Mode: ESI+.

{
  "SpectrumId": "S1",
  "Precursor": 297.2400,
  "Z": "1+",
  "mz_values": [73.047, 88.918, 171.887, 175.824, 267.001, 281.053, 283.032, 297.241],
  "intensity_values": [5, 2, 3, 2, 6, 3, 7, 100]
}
Ion formula C16H34NaO3+; adduct and structure open. This ion alone may not settle the call. tR 5.9 min. CE 35.

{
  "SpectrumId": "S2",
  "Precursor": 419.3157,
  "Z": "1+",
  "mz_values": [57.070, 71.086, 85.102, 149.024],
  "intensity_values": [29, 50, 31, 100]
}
Tentative formulas, best first: C26H43O4+ (63% of fragment height). The first would be C26H42O4 as [M+H]+. Assuming C26H43O4+: fragments: 149.024 C8H5O3+, 85.102 C6H13+, 71.086 C5H11+, 57.070 C4H9+. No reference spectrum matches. tR 5.9 min. CE 35.

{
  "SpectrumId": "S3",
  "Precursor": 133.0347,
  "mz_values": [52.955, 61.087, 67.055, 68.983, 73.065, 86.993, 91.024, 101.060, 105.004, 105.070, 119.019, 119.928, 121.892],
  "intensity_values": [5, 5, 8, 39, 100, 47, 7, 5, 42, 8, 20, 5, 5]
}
Reads as magnesium adduct ion (MgC3H9O4+). Estimated probability 0.97. The spectrum may be mixed. tR 5.9 min. CE 35.

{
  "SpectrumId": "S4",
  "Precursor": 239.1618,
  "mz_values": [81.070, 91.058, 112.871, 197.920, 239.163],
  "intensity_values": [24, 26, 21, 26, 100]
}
Likely siloxane background ion. A better scan would help confirm this. Estimated probability 0.93. The spectrum may be mixed. tR 5.9 min. CE 35.

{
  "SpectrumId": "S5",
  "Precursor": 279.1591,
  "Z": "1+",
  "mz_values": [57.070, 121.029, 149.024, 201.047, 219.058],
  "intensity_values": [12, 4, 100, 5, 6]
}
Likely Dibutyl phthalate, CCCCOC(=O)c1ccccc1C(=O)OCCCC or a close isomer (C16H22O4, [M+H]+). Class: Benzene and substituted derivatives. Estimated probability 0.82. tR 5.9 min. CE 35.
Fragment ions: 149.024 C8H5O3+ loss of C8H18O; 121.029 C7H5O2+ loss of C9H18O2; 57.070 C4H9+
Ranked candidates for C16H22O4 [M+H]+: Dibutyl phthalate, CCCCOC(=O)c1ccccc1C(=O)OCCCC 0.82; Diisobutyl phthalate, CC(C)COC(=O)c1ccccc1C(=O)OCC(C)C 0.06; not listed 0.12

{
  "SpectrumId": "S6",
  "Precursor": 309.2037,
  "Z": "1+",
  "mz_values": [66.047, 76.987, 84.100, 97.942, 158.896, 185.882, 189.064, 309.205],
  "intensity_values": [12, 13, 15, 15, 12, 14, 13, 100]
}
Ion formula C16H30NaO4+; adduct and structure open. This ion alone may not settle the call. tR 5.9 min. CE 35.

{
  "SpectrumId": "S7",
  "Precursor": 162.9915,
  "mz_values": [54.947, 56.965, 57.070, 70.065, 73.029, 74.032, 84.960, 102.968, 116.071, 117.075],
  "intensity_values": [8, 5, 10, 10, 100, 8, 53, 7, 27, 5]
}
No formula scored well. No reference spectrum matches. The spectrum may be mixed. tR 6.0 min. CE 35.

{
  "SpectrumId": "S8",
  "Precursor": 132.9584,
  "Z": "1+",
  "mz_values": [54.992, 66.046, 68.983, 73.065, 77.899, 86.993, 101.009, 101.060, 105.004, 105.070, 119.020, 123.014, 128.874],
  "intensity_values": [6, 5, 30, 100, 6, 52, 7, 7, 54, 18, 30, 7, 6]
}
No formula scored well. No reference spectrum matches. tR 6.0 min. CE 35.

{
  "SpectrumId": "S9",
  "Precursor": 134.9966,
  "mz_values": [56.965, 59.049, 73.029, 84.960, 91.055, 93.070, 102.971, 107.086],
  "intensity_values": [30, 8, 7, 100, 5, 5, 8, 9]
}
Reads as calcium adduct ion (CaC2H7O4+). Estimated probability 0.78. The spectrum may be mixed. tR 6.0 min. CE 35.

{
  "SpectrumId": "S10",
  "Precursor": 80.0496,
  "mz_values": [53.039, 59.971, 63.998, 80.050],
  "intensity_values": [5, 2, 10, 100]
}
Tentative composition C5H6N+. tR 6.0 min. CE 35.

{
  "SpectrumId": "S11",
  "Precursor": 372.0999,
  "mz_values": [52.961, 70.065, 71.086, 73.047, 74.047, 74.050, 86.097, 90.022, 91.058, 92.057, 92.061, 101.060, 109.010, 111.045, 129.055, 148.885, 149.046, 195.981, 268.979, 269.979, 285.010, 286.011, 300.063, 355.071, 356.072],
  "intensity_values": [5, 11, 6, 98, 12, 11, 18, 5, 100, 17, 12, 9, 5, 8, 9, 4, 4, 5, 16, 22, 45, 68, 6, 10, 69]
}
By mass alone: 129.055 C6H9O3+, 111.045 C6H7O2+, 101.060 C5H9O2+, 86.097 C5H12N+, 71.086 C5H11+, 70.065 C4H8N+. Possible markers: 86.097 (leucine or isoleucine immonium). No formula scored well. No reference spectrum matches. tR 6.0 min. CE 35.

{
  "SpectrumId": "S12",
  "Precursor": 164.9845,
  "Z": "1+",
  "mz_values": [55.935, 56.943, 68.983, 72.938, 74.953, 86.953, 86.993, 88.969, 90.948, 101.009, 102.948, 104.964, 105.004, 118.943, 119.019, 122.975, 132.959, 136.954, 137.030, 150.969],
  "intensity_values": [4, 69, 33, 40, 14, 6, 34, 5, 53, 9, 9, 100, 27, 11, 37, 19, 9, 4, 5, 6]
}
Likely inorganic or metal-containing ion. Estimated probability 0.80. tR 6.0 min. CE 35.

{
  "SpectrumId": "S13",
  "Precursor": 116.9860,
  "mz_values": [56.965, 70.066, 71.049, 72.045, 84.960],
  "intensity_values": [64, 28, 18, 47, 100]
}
Likely inorganic or metal-containing ion. A better scan would help confirm this. Estimated probability 0.78. tR 6.0 min. CE 35.

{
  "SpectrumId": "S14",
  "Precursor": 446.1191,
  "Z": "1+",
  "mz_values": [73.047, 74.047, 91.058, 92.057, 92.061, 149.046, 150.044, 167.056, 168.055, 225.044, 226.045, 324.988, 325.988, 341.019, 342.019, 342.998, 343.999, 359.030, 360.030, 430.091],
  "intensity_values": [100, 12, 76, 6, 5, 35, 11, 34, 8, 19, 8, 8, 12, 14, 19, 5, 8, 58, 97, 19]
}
Likely siloxane background ion. Estimated probability 0.95. tR 6.0 min. CE 35.

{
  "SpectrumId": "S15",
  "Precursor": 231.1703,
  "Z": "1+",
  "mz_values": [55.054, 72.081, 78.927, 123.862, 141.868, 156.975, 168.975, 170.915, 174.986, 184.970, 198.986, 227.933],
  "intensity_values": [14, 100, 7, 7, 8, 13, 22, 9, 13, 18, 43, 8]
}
Likely formula C11H22N2O3 ([M+H]+, ion C11H23N2O3+). Class: Carboxylic acids and derivatives. Estimated probability 0.71. tR 6.0 min. CE 35.
Fragment ions: 72.081 C4H10N+ loss of C7H13NO3; 55.054 C4H7+ loss of C7H16N2O3
Ranked candidates for C11H22N2O3 [M+H]+: ValylIsoleucine, CCC(C)C(NC(=O)C(N)C(C)C)C(=O)O 0.14; Valylleucine, CC(C)CC(NC(=O)C(N)C(C)C)C(=O)O 0.05; not listed 0.81

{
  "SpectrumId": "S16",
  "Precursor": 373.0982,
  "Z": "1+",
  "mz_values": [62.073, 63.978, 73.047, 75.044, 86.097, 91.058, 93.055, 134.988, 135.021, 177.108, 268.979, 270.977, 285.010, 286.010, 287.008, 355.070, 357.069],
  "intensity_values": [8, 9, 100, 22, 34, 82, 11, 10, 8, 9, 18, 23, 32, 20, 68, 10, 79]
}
Likely siloxane background ion. Estimated probability 0.95. tR 6.0 min. CE 35.

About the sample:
Source: Vibrio cholerae
MS platform: Thermo Fusion Orbitrap
Study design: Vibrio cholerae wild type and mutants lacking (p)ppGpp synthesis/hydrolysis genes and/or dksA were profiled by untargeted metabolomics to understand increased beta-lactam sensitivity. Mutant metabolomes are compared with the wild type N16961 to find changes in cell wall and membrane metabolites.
Sample metadata: method: rp pos; strain: N16961 background; material: bacterial cells
Data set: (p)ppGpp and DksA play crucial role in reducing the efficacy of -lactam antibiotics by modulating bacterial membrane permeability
